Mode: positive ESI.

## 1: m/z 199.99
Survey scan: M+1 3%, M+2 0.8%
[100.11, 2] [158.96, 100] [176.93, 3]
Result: Reads as inorganic or metal-containing ion. Observed at 2.1 min. Energy setting: 35.

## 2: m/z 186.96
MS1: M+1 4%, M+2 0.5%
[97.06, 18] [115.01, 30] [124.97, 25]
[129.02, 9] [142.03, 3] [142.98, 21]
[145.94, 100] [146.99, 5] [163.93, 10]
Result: Reads as inorganic or metal-containing ion. This scan alone may not settle the call. Observed at 2.1 min. Energy setting: 35.

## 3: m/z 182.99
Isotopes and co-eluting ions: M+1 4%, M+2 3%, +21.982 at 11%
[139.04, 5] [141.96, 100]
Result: Reads as inorganic or metal-containing ion. Observed at 2.1 min. Energy setting: 35.

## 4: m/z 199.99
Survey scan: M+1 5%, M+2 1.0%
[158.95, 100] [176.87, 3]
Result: Reads as inorganic or metal-containing ion. This scan alone may not settle the call. Observed at 2.2 min. Energy setting: 35.

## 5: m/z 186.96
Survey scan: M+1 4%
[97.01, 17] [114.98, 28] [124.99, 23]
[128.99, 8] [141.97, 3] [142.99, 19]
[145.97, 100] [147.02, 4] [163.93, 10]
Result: Reads as inorganic or metal-containing ion. This scan alone may not settle the call. Observed at 2.2 min. Energy setting: 35.

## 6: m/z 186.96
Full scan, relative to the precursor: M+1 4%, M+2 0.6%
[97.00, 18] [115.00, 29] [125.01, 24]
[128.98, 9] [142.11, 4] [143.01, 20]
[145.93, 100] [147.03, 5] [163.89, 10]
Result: Reads as inorganic or metal-containing ion. This scan alone may not settle the call. Observed at 2.2 min. Energy setting: 35.

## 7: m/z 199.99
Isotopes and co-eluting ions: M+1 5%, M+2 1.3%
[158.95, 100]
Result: Reads as inorganic or metal-containing ion. This scan alone may not settle the call. Observed at 2.2 min. Energy setting: 35.

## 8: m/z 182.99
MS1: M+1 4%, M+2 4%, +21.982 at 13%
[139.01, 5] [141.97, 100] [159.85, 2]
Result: Reads as inorganic or metal-containing ion. Observed at 2.2 min. Energy setting: 35.

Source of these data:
Listed for the study as a whole: Physcomitrium patens, blank sample
Acquired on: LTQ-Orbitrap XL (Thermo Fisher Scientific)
This injection: treatment: 18O treatment; strain: Gransden; tissue: gametophore
Data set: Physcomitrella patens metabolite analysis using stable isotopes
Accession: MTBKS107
